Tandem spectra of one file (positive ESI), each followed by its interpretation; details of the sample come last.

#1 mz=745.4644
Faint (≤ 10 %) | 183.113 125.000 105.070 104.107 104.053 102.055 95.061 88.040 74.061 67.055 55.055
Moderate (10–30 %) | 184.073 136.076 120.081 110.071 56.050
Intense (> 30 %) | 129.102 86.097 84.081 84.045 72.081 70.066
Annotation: Small ions: 136.076 C8H10NO+, 120.081 C8H10N+, 110.071 C5H8N3+, 102.055 C4H8NO2+, 95.061 C5H7N2+, 86.097 C5H12N+, 84.081 C5H10N+, 84.045 C4H6NO+, 74.061 C3H8NO+, 72.081 C4H10N+, 70.066 C4H8N+, 56.050 C3H6N+, 55.055 C4H7+. No formula scored well. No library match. Retention 6.0 min.

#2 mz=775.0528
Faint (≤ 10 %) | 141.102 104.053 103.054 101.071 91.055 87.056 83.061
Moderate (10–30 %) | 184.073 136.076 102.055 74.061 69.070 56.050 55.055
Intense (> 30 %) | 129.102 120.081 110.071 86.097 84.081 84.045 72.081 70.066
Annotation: Small ions: 120.081 C8H10N+, 110.071 C5H8N3+, 103.054 C8H7+, 102.055 C4H8NO2+, 101.071 C4H9N2O+, 91.055 C7H7+, 87.056 C3H7N2O+, 86.097 C5H12N+, 84.081 C5H10N+, 84.045 C4H6NO+, 83.061 C4H7N2+, 74.061 C3H8NO+, 72.081 C4H10N+, 70.066 C4H8N+, 69.070 C5H9+, 56.050 C3H6N+, 55.055 C4H7+. No formula scored well. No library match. Retention 6.0 min.

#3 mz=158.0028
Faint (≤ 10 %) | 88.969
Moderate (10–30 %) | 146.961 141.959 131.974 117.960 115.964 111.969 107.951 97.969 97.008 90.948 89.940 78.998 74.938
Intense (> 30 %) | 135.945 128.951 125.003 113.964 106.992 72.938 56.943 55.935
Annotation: Likely inorganic or metal-containing ion. Retention 7.5 min.

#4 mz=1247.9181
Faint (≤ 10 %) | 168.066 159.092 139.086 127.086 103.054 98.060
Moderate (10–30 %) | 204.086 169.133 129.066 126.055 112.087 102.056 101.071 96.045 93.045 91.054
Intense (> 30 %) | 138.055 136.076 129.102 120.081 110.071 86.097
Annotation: Small ions: 159.092 C10H11N2+, 129.066 C5H9N2O2+, 120.081 C8H10N+, 112.087 C5H10N3+, 110.071 C5H8N3+, 103.054 C8H7+, 102.056 C4H8NO2+, 101.071 C4H9N2O+, 98.060 C5H8NO+, 96.045 C5H6NO+, 93.045 C5H5N2+, 91.054 C7H7+, 86.097 C5H12N+. No formula scored well. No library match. Retention 6.0 min.

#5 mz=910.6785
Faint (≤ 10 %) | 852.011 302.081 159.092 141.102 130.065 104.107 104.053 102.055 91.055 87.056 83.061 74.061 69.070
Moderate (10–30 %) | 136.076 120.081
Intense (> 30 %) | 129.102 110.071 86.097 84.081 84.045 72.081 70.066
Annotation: Small ions: 130.065 C9H8N+, 120.081 C8H10N+, 110.071 C5H8N3+, 104.107 C5H14NO+, 102.055 C4H8NO2+, 91.055 C7H7+, 87.056 C3H7N2O+, 86.097 C5H12N+, 84.081 C5H10N+, 84.045 C4H6NO+, 83.061 C4H7N2+, 72.081 C4H10N+, 70.066 C4H8N+. No formula scored well. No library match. Retention 6.1 min.

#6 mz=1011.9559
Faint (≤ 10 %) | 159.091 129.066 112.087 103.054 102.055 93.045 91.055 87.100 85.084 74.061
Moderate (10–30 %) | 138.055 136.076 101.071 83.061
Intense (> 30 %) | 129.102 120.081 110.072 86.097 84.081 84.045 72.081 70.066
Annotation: Small ions: 159.091 C10H11N2+, 129.066 C5H9N2O2+, 120.081 C8H10N+, 112.087 C5H10N3+, 110.072 C5H8N3+, 103.054 C8H7+, 102.055 C4H8NO2+, 101.071 C4H9N2O+, 93.045 C5H5N2+, 91.055 C7H7+, 86.097 C5H12N+, 84.081 C5H10N+, 84.045 C4H6NO+, 83.061 C4H7N2+, 74.061 C3H8NO+, 72.081 C4H10N+, 70.066 C4H8N+. No formula scored well. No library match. Retention 6.1 min.

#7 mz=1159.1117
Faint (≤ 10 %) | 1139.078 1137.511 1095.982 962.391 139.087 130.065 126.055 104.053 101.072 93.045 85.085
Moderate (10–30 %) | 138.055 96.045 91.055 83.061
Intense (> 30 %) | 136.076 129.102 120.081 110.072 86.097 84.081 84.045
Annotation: Small ions: 139.087 C7H11N2O+, 136.076 C8H10NO+, 130.065 C9H8N+, 126.055 C6H8NO2+, 120.081 C8H10N+, 110.072 C5H8N3+, 101.072 C4H9N2O+, 96.045 C5H6NO+, 91.055 C7H7+, 86.097 C5H12N+, 84.081 C5H10N+, 84.045 C4H6NO+, 83.061 C4H7N2+. No formula scored well. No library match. Retention 6.2 min.

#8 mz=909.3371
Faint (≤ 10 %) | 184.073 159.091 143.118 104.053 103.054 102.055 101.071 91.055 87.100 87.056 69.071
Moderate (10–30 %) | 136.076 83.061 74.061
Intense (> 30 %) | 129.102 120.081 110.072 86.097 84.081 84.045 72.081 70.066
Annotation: Small ions: 159.091 C10H11N2+, 120.081 C8H10N+, 110.072 C5H8N3+, 103.054 C8H7+, 102.055 C4H8NO2+, 101.071 C4H9N2O+, 91.055 C7H7+, 87.056 C3H7N2O+, 86.097 C5H12N+, 84.081 C5H10N+, 84.045 C4H6NO+, 83.061 C4H7N2+, 74.061 C3H8NO+, 72.081 C4H10N+, 70.066 C4H8N+, 69.071 C5H9+. No formula scored well. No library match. Retention 6.0 min.

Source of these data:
Mass spectrometer: Q Exactive
Sample: method: C8 column, positive mode, Q Exactive; run type: pooled QC
Project: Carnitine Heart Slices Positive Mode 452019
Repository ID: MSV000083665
